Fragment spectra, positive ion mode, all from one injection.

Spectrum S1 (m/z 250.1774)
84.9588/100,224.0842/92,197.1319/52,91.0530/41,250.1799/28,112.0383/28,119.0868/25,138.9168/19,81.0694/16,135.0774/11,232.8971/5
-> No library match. No formula scored well. Fragments with one fitting formula: 112.0383 C5H6NO2+, 81.0694 C6H9+. tR 5.7 min.

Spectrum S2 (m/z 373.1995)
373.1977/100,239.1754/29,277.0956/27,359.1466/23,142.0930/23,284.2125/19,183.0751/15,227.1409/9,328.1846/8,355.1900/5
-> Best ion formula, uncertain: C20H30NaO5+. A better scan would help confirm this. tR 5.7 min.

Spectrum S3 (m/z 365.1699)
365.1687/100 [precursor],265.0797/64 [C8H19NaO6P+],146.9816/63 [C2H5NaO4P+],71.0483/42 [C4H7O+],321.1469/39,121.0999/22,115.0755/15 [C6H11O2+],199.1474/14,142.0937/12,332.2257/12,322.1443/11,321.7379/11,185.0425/9,266.0818/9,241.1631/9,213.1251/8,179.0695/7 [C10H11O3+]
-> [M+Na]+ of C14H31O7P, probably bis(2-butoxyethyl) 2-hydroxyethyl phosphate, CCCCOCCOP(=O)(OCCO)OCCOCCCC. Confidence 0.74. tR 5.7 min.
Ranked candidates for C14H31O7P [M+Na]+: bis(2-butoxyethyl) 2-hydroxyethyl phosphate, CCCCOCCOP(=O)(OCCO)OCCOCCCC, p=74%; none of these, p=26%

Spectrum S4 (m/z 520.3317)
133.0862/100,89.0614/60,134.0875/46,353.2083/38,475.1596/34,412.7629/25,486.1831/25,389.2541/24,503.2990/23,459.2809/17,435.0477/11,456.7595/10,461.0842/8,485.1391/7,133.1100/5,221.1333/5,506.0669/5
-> [M+NH4]+ of C22H46O12, probably undecaethylene glycol, OCCOCCOCCOCCOCCOCCOCCOCCOCCOCCOCCO. Some main peaks are unassigned, so the spectrum may be mixed. tR 5.7 min.

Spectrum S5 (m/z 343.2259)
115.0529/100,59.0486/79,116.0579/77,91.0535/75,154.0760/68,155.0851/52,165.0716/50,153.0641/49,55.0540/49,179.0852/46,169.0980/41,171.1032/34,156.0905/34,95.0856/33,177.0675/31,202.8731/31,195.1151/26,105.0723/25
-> The ion is C22H31O3+. A better scan would help confirm this. Some main peaks are unassigned, so the spectrum may be mixed. tR 5.7 min.

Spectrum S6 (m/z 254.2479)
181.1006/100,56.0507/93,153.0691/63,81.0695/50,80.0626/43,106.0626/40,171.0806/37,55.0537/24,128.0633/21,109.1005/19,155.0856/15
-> Best ion formula, uncertain: C16H32NO+. A better scan would help confirm this. Some main peaks are unassigned, so the spectrum may be mixed. tR 5.7 min.

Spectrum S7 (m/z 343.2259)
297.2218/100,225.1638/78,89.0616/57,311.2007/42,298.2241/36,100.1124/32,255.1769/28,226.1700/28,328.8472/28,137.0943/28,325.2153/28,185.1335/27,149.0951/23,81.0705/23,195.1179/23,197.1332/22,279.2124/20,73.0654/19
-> The ion is C22H31O3+. tR 5.7 min.

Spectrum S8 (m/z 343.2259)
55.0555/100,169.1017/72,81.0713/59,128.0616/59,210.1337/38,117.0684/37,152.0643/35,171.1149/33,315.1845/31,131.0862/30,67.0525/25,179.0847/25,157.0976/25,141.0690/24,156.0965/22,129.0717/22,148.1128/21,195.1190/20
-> The ion is C22H31O3+. tR 5.7 min.

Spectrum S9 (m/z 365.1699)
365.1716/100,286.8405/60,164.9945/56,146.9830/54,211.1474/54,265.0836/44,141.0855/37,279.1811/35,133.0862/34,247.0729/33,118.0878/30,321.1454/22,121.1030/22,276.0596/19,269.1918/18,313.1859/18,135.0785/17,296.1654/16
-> Best ion formula, uncertain: C14H31NaO7P+. tR 5.7 min.

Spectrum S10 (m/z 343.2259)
297.2201/100 [C21H29O+],169.0995/40,225.1628/35 [C17H21+],89.0591/30,279.2086/22 [C21H27+],245.0751/20,227.1428/18 [C16H19O+],203.1403/16,133.0846/15,226.1652/14,214.9148/12,185.1393/12,328.1992/10,183.1143/9,107.0846/9 [C8H11+],325.2133/9,159.1185/9,282.1992/9
-> C22H31O3+; most likely C22H30O3 as [M+H]+. No structure assigned. Confidence 0.73. tR 5.8 min.

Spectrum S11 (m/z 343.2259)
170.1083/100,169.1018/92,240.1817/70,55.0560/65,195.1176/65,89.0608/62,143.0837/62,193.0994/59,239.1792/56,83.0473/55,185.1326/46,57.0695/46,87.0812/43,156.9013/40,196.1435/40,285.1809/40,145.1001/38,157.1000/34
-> The ion is C22H31O3+. tR 5.8 min.

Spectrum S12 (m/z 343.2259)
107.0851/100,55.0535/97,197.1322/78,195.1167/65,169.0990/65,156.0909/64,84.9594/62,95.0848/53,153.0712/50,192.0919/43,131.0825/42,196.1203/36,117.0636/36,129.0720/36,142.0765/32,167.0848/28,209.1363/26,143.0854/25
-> The ion is C22H31O3+. tR 5.8 min.

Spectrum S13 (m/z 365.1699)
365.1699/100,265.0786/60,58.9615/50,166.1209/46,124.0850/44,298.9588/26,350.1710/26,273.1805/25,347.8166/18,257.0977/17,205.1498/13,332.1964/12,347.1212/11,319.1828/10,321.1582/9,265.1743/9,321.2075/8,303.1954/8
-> Best ion formula, uncertain: C14H31NaO7P+. A better scan would help confirm this. tR 5.8 min.

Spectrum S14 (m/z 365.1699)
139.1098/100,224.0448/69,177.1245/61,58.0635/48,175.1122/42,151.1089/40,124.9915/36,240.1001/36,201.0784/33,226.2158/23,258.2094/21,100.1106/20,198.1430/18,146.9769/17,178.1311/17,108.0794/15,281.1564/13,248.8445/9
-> Best ion formula, uncertain: C14H31NaO7P+. A better scan would help confirm this. tR 5.8 min.

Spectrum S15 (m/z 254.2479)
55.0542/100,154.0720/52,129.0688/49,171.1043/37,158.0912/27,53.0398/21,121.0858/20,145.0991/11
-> Best ion formula, uncertain: C16H32NO+. tR 5.8 min.

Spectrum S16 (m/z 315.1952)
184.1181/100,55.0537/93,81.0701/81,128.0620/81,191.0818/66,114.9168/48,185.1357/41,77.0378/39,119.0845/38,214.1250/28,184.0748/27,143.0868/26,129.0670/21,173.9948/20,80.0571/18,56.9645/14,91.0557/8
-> Best ion formula, uncertain: C20H27O3+. Some main peaks are unassigned, so the spectrum may be mixed. tR 5.8 min.

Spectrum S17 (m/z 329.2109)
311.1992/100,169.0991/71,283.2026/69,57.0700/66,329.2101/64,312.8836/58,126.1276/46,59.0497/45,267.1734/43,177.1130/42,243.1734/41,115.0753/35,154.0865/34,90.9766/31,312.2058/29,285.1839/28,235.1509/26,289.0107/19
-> C21H29O3+; most likely C21H28O3 as [M+H]+. No structure assigned. tR 5.8 min.

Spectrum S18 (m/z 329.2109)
131.0856/100 [C10H11+],143.0858/95 [C11H11+],59.0482/73 [C3H7O+],158.0981/73,203.1062/61 [C13H15O2+],236.1550/61 [C18H20+•],219.1342/60,171.1151/58,163.1127/57,159.1199/47,57.0331/46 [C3H5O+],155.0867/41,290.1262/33,251.1786/33 [C19H23+],315.1844/30,142.0772/26 [C11H10+•],200.8866/26,187.1111/26 [C13H15O+]
-> C21H29O3+; most likely C21H28O3 as [M+H]+. No structure assigned. Confidence 0.86. tR 5.8 min.
Ranked candidates for C21H28O3 [M+H]+: Nomegestrol, CC(=O)C1(O)CCC2C3C=C(C)C4=CC(=O)CCC4C3CCC21C, p=46%; CC(=O)OC1C=CC2(C)C(=C1)CCC1C2CCC2(C)C(=O)CCC12, p=9%; CC(=O)OC1C=C2C=CC3C4CCC(=O)C4(C)CCC3C2(C)CC1, p=7%; none of these, p=38%

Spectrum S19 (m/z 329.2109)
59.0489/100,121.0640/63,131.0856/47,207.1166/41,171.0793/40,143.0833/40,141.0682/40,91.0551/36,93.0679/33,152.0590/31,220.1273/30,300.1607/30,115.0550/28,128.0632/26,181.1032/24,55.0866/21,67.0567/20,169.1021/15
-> The ion is C21H29O3+. tR 5.8 min.

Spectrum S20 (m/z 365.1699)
365.1699/100 [precursor],247.0705/59 [C8H17NaO5P+],203.0516/57,173.1320/43 [C13H17+],237.0883/40 [C9H18O5P+],265.0842/27,146.9815/27 [C2H5NaO4P+],193.1234/20,319.2006/20,89.0591/18 [C4H9O2+],285.1875/14,198.1536/10,231.2194/7
-> [M+Na]+ of C14H31O7P; best candidate, uncertain: bis(2-butoxyethyl) 2-hydroxyethyl phosphate, CCCCOCCOP(=O)(OCCO)OCCOCCCC. A better scan would help confirm this. Confidence 0.69. tR 5.8 min.
Ranked candidates for C14H31O7P [M+Na]+: bis(2-butoxyethyl) 2-hydroxyethyl phosphate, CCCCOCCOP(=O)(OCCO)OCCOCCCC, p=69%; none of these, p=31%

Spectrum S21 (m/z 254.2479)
55.0539/100 [C4H7+],71.0487/47 [C4H7O+],56.9648/47,79.0547/44 [C6H7+],57.0700/37 [C4H9+],93.0685/29,71.0676/27,105.0698/22 [C8H9+],71.0851/8 [C5H11+],117.0902/4
-> Best ion formula, uncertain: C16H32NO+. Confidence 0.82. tR 5.8 min.

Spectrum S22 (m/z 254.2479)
55.0539/100 [C4H7+],67.0540/32 [C5H7+],69.0698/21 [C5H9+],141.0712/17,59.0372/12,182.9317/9,166.0809/9,63.0216/8,200.8975/6
-> C16H32NO+; most likely C16H31NO as [M+H]+. No structure assigned. Confidence 0.80. tR 5.8 min.

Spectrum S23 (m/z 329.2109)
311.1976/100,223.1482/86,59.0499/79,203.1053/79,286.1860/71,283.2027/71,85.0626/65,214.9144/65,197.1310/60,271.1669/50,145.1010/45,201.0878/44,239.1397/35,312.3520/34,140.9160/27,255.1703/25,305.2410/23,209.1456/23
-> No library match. No formula scored well. Fragments with one fitting formula: 145.1010 C11H13+, 59.0499 C3H7O+. tR 5.8 min.

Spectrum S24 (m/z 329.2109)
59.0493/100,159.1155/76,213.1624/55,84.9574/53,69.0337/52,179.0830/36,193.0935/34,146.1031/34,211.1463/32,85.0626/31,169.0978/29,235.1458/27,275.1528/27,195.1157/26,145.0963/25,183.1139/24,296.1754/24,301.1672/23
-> The ion is C21H29O3+. tR 5.8 min.

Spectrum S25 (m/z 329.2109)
59.0486/100 [C3H7O+],179.0865/40,145.1004/36 [C11H13+],81.0692/33 [C6H9+],55.0529/31,119.0830/29,128.0629/24 [C10H8+•],133.0634/24,222.1004/24,224.1207/23,239.1003/21,168.0904/20,159.0801/20 [C11H11O+],170.0941/20,155.0852/18 [C12H11+],131.0684/16,181.0975/15,105.0695/11 [C8H9+]
-> Best ion formula, uncertain: C21H29O3+. Confidence 0.77. tR 5.8 min.

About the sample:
Organism or sample type: Tolypocladium inflatum
Instrument: 6545 Q-TOF LC/MS
Preparation in this study: Fungal extracts were prefractionated and further separated by HPLC; fractions analysed on an Agilent 6545 Q-TOF LC/MS.
Title: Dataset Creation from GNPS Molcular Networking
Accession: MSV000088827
